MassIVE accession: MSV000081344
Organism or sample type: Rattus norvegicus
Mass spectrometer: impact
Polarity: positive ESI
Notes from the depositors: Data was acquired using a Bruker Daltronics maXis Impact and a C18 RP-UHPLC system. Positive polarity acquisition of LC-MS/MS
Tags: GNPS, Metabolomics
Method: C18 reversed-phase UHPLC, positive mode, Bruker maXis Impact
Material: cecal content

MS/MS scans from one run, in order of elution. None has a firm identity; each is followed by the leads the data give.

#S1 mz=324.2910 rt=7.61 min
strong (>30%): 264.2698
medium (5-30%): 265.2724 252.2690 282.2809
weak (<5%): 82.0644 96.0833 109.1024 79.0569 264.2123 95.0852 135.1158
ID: Probably Cer 20:1;O2, C20H39NO3, as [M+H-H2O]+.
Fragment ions: 82.0644 = C5H8N+; 252.2690 = C17H34N+ (loss of C3H4O2); 264.2698 = C18H34N+ (loss of C2H4O2); 282.2809 = C18H36NO+ (loss of C2H2O)

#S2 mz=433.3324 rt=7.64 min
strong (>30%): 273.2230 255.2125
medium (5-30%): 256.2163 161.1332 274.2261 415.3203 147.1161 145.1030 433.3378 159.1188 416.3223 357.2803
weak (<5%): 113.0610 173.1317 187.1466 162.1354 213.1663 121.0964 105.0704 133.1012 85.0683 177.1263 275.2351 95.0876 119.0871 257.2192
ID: Ion C27H45O4+, likely [M+H]+ of C27H44O4; structure open. This scan alone may not settle the call.
Fragment ions: 161.1332 = C12H17+; 255.2125 = C19H27+; 273.2230 = C19H29O+; 357.2803 = C24H37O2+ (loss of C3H8O2); 415.3203 = C27H43O3+ (loss of H2O)

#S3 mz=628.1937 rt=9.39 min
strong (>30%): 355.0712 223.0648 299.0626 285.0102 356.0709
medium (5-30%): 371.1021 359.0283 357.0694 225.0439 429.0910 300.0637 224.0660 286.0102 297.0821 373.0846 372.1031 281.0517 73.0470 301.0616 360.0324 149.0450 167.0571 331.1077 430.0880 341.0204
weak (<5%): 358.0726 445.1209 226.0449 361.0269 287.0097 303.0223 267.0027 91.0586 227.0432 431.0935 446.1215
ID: Reads as siloxane background ion.

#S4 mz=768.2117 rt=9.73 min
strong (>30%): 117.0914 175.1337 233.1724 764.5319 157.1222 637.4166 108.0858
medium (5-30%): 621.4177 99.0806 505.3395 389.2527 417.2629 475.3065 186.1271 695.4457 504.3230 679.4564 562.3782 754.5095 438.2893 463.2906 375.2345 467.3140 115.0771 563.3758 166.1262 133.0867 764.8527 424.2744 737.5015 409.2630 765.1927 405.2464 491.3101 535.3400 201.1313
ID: Low-mass fragments fit 133.0867 C6H13O3+, 117.0914 C6H13O2+, 99.0806 C6H11O+. Possible markers: 133.0867 (polyethylene glycol unit).

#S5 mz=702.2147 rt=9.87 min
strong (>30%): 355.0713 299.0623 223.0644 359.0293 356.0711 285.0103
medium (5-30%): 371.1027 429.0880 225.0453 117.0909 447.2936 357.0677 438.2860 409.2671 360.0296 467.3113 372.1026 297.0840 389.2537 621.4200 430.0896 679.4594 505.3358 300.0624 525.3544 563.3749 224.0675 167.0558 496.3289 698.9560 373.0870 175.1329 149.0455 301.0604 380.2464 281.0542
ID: Reads as siloxane background ion.

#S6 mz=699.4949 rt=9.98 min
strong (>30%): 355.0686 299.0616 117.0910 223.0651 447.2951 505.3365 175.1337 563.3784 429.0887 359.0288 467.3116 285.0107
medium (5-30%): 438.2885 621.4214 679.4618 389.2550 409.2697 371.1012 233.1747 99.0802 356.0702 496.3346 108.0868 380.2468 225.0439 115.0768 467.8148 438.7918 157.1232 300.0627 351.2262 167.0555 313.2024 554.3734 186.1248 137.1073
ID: Low-mass fragments fit 157.1232 C9H17O2+, 137.1073 C8H13N2+.

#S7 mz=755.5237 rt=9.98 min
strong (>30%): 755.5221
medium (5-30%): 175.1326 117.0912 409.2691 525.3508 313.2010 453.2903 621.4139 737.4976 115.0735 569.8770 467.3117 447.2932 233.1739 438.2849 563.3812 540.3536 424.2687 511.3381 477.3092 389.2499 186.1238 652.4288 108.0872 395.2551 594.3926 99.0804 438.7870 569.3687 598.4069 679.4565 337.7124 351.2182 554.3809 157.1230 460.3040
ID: Low-mass fragments fit 157.1230 C9H17O2+, 117.0912 C6H13O2+.

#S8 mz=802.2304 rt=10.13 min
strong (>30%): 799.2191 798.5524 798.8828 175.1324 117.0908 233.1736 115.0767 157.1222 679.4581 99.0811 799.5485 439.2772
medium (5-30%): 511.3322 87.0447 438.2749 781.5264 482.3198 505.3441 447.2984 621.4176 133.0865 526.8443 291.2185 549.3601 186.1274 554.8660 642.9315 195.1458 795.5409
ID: Low-mass fragments fit 133.0865 C6H13O3+, 99.0811 C6H11O+, 87.0447 C4H7O2+. Possible markers: 133.0865 (polyethylene glycol unit).

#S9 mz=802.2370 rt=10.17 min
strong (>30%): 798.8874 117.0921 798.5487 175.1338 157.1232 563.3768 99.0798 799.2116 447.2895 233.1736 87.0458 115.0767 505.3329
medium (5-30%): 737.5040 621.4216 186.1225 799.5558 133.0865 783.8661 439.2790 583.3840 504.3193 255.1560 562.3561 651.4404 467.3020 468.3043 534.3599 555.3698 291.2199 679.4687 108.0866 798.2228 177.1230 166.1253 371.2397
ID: Low-mass fragments fit 157.1232 C9H17O2+, 133.0865 C6H13O3+. Possible markers: 133.0865 (polyethylene glycol unit).

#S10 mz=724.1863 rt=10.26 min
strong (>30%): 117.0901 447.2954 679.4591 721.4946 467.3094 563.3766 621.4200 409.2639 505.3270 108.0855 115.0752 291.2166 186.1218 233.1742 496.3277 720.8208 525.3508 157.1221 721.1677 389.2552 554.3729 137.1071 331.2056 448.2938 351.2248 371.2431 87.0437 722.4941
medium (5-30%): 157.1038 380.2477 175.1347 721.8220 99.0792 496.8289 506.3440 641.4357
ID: Low-mass fragments fit 137.1071 C8H13N2+, 87.0437 C4H7O2+.

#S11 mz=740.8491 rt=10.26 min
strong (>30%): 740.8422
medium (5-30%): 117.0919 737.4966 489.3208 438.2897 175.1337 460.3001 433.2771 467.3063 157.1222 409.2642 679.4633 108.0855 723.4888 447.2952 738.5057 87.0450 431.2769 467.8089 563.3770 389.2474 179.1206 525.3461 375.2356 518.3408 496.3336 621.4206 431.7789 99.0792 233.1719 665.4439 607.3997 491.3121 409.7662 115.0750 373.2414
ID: Low-mass fragments fit 117.0919 C6H13O2+, 87.0450 C4H7O2+.

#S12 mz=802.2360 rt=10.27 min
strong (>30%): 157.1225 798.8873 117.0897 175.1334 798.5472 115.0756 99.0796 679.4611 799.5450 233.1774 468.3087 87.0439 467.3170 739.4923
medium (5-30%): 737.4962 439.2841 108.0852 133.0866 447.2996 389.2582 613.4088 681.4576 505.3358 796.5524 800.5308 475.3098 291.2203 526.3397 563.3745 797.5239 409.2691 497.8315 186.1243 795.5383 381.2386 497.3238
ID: Low-mass fragments fit 133.0866 C6H13O3+, 115.0756 C6H11O2+, 87.0439 C4H7O2+. Possible markers: 133.0866 (polyethylene glycol unit).

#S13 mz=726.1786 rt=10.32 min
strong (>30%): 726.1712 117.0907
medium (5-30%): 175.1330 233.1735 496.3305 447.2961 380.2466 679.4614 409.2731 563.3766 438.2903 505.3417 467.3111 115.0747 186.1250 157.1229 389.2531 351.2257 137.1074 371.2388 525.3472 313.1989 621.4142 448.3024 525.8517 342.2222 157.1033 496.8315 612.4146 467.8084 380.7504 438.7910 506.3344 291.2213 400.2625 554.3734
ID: Low-mass fragments fit 157.1229 C9H17O2+, 137.1074 C8H13N2+.

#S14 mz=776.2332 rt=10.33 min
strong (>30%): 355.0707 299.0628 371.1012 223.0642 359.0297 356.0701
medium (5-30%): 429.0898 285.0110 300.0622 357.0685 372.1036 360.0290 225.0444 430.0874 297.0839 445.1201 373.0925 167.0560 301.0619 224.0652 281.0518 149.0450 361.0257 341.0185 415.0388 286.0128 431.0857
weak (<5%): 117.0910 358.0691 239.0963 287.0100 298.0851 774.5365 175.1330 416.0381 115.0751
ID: Reads as siloxane background ion.

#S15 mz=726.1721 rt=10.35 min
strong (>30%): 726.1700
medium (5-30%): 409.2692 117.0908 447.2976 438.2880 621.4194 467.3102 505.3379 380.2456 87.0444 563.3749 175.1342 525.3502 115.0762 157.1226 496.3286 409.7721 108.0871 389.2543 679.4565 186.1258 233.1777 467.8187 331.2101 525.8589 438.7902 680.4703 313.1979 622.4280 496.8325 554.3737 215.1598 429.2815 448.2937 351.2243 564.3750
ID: Low-mass fragments fit 157.1226 C9H17O2+, 115.0762 C6H11O2+, 87.0444 C4H7O2+.

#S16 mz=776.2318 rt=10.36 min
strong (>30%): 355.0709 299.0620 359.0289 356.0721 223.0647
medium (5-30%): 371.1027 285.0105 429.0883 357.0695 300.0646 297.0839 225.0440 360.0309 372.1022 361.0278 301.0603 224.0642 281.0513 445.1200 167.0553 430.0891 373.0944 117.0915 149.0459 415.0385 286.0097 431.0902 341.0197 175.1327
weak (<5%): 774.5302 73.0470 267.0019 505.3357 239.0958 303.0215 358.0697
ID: Reads as siloxane background ion.
